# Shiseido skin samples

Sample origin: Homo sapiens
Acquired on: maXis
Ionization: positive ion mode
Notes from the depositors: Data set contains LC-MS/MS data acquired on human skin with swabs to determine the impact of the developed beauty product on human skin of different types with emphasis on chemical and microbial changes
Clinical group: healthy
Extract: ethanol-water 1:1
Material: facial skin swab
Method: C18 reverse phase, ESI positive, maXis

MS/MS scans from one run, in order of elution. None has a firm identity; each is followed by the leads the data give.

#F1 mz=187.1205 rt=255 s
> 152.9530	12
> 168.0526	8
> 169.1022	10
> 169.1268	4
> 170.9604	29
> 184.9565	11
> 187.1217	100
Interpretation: Ion formula probably C10H16N2Na+. Another ion of the same compound would help confirm this.

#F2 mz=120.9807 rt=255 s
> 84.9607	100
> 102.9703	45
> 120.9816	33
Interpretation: Likely calcium adduct ion: CaCH5O4+. This scan alone may not settle the call.

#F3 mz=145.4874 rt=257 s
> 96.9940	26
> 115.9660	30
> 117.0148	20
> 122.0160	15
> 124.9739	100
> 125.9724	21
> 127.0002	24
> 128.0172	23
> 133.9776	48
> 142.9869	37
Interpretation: Likely inorganic or metal-containing ion.

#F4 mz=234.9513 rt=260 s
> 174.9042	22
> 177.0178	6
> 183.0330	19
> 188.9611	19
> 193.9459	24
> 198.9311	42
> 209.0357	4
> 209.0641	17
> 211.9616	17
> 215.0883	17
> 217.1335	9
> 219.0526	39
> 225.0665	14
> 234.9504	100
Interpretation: Likely inorganic or metal-containing ion. This scan alone may not settle the call.

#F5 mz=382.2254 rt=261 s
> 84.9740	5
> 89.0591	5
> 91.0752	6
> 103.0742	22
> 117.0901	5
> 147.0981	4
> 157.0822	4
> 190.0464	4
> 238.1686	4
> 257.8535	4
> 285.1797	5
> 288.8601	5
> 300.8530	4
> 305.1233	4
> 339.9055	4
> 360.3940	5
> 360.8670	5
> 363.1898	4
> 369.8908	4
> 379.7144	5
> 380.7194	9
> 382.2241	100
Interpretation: Low-mass fragments fit 91.0752 C4H11O2+, 89.0591 C4H9O2+. Possible markers: 89.0591 (polyethylene glycol unit). No confident formula. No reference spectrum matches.

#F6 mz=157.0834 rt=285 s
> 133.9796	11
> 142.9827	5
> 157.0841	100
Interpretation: Likely inorganic or metal-containing ion. This scan alone may not settle the call.

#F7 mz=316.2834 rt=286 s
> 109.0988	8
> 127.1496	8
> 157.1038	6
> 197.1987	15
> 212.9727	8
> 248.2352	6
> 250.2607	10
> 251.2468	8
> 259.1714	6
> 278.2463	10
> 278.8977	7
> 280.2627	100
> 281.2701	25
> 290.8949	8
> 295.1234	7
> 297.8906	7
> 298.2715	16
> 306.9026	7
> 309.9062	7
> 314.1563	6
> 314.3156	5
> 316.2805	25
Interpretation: Ion formula probably C18H38NO3+.
Assigned peaks: 127.1496 C9H19+ | 248.2352 C17H30N+ | 280.2627 C18H34NO+ | 298.2715 C18H36NO2+

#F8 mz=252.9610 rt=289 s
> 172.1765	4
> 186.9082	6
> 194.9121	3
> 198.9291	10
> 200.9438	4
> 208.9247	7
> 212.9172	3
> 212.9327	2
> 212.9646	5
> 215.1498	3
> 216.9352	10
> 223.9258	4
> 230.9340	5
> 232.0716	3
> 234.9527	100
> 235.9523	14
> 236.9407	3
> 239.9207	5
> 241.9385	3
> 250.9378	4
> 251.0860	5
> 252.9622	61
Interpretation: Likely inorganic or metal-containing ion.

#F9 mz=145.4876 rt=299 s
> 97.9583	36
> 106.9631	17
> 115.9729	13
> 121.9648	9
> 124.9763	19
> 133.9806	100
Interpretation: Likely inorganic or metal-containing ion.

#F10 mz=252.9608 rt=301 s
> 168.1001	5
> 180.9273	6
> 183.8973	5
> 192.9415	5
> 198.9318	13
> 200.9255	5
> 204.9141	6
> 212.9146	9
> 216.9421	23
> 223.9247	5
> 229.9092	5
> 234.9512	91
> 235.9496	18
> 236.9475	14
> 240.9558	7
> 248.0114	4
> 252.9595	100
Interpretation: Likely inorganic or metal-containing ion.

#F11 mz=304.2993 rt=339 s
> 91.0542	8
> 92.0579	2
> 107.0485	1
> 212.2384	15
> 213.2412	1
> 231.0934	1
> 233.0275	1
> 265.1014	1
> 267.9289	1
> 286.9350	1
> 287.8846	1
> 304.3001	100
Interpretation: Ion formula C21H38N+; adduct and structure open. This scan alone may not settle the call.
Assigned peaks: 91.0542 C7H7+ | 212.2384 C14H30N+ | 304.3001 C21H38N+ (precursor)

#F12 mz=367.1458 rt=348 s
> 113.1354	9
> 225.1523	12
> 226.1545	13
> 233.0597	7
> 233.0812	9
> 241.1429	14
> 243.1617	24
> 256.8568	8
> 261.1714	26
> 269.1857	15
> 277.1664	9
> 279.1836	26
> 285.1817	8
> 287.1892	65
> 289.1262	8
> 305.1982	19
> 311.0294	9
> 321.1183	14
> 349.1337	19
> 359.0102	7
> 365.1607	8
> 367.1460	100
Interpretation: Losses from the precursor: H2O to 349.1337, SO3 to 287.1892. No confident formula. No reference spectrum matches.

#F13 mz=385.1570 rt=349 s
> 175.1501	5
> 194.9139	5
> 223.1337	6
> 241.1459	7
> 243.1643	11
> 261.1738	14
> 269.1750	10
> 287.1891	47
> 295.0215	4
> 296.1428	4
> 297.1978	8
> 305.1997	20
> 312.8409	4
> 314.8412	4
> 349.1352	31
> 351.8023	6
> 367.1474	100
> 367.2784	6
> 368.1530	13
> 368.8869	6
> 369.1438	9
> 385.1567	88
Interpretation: Losses from the precursor: H2O to 367.1474, 2 H2O to 349.1352, SO3 to 305.1997. Ranked ion formulas (unconfirmed): C21H25N2O3S+ (80% of fragment height). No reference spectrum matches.

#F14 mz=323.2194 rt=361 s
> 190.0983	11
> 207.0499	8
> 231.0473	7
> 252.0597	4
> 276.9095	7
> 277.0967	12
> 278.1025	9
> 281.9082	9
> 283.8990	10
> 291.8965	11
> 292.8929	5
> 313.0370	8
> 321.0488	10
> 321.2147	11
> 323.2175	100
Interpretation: Ion formula probably C17H32NaO4+. Another ion of the same compound would help confirm this.

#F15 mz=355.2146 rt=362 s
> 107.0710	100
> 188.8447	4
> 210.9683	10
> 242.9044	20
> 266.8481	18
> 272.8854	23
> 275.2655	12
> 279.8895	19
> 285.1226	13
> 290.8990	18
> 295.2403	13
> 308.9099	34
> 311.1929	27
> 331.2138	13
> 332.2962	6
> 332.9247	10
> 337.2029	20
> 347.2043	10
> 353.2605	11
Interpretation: Ion formula probably C16H35O6S+. This scan alone may not settle the call. Much of the strong signal is not assigned to this ion.

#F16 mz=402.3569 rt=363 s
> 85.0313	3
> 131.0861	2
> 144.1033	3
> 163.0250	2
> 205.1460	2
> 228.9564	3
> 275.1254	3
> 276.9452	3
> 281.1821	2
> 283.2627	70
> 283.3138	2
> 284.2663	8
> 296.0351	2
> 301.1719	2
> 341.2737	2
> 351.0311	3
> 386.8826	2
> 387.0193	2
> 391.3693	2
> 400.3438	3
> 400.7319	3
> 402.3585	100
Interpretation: Tentatively 2-hexadecanoyloxyethyl-bis(2-hydroxyethyl)-methylazanium, CCCCCCCCCCCCCCCC(=O)OCC[N+](C)(CCO)CCO or a related isomer (C23H48NO4, [M]+). This scan alone may not settle the call.
Assigned peaks: 144.1033 C7H14NO2+ | 283.2627 C18H35O2+ | 402.3585 C23H48NO4+ (precursor)
Chance of each structure: 2-hexadecanoyloxyethyl-bis(2-hydroxyethyl)-methylazanium, CCCCCCCCCCCCCCCC(=O)OCC[N+](C)(CCO)CCO as [M]+ 64% | 2-[2-[2-(methylamino)ethoxy]ethoxy]ethyl hexadecanoate, CCCCCCCCCCCCCCCC(=O)OCCOCCOCCNC as [M+H]+ 3% | other 33%

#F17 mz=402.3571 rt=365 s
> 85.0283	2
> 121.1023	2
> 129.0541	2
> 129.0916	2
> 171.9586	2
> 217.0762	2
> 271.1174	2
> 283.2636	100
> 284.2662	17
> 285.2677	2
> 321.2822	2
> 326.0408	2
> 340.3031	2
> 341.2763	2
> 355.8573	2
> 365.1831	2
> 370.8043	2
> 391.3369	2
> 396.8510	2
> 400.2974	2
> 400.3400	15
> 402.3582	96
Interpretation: Tentatively 2-hexadecanoyloxyethyl-bis(2-hydroxyethyl)-methylazanium, CCCCCCCCCCCCCCCC(=O)OCC[N+](C)(CCO)CCO or a related isomer (C23H48NO4, [M]+). This scan alone may not settle the call.
Assigned peaks: 283.2636 C18H35O2+ | 402.3582 C23H48NO4+ (precursor)
Chance of each structure: 2-hexadecanoyloxyethyl-bis(2-hydroxyethyl)-methylazanium, CCCCCCCCCCCCCCCC(=O)OCC[N+](C)(CCO)CCO as [M]+ 64% | 2-[2-[2-(methylamino)ethoxy]ethoxy]ethyl hexadecanoate, CCCCCCCCCCCCCCCC(=O)OCCOCCOCCNC as [M+H]+ 3% | other 33%

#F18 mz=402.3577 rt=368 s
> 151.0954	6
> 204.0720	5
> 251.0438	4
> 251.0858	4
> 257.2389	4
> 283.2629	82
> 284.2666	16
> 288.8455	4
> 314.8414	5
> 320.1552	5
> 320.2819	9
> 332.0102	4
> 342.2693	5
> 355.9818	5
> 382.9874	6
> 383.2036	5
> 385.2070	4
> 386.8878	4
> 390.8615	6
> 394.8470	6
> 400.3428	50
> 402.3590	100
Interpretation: Tentatively 2-hexadecanoyloxyethyl-bis(2-hydroxyethyl)-methylazanium, CCCCCCCCCCCCCCCC(=O)OCC[N+](C)(CCO)CCO or a related isomer (C23H48NO4, [M]+). This scan alone may not settle the call.
Assigned peaks: 151.0954 C6H15O4+ | 283.2629 C18H35O2+ | 320.2819 C17H38NO4+ | 402.3590 C23H48NO4+ (precursor)
Chance of each structure: 2-hexadecanoyloxyethyl-bis(2-hydroxyethyl)-methylazanium, CCCCCCCCCCCCCCCC(=O)OCC[N+](C)(CCO)CCO as [M]+ 64% | 2-[2-[2-(methylamino)ethoxy]ethoxy]ethyl hexadecanoate, CCCCCCCCCCCCCCCC(=O)OCCOCCOCCNC as [M+H]+ 3% | other 33%

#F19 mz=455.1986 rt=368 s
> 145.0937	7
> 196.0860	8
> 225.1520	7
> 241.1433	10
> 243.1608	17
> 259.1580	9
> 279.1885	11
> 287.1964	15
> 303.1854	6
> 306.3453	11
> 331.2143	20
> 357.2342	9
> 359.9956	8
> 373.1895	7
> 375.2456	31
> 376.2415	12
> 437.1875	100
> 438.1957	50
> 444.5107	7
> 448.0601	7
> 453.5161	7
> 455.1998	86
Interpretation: Losses from the precursor: H2O to 437.1875, SO3 to 375.2456. Ranked ion formulas (unconfirmed): C18H36N2O7PS+ (81% of fragment height). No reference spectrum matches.

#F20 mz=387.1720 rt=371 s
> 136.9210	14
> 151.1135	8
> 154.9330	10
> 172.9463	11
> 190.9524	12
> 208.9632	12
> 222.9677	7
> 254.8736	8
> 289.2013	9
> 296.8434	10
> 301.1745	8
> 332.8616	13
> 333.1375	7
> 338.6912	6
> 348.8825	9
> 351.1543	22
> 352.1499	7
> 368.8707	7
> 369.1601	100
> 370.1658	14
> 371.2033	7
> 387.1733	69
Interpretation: Losses from the precursor: H2O to 369.1601. Low-mass fragments fit 151.1135 C10H15O+. Ranked ion formulas (unconfirmed): C15H33O7P2+ (52% of fragment height). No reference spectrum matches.

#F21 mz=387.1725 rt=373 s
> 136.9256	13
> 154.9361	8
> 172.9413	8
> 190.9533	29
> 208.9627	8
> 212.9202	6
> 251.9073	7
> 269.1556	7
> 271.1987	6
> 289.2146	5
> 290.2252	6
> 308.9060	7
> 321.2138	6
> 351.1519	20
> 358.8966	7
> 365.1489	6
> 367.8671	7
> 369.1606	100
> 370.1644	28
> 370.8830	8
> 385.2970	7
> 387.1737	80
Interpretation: Losses from the precursor: H2O to 369.1606, 2 H2O to 351.1519. No confident formula. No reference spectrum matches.

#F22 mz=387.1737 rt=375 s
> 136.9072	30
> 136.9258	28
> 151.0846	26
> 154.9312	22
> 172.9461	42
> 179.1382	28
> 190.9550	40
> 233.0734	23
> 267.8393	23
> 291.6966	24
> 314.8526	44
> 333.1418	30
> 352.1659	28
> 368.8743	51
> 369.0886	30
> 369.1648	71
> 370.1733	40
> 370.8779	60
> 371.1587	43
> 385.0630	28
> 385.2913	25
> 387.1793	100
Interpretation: Losses from the precursor: H2O to 369.1648, 3 H2O to 333.1418. No confident formula. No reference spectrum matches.
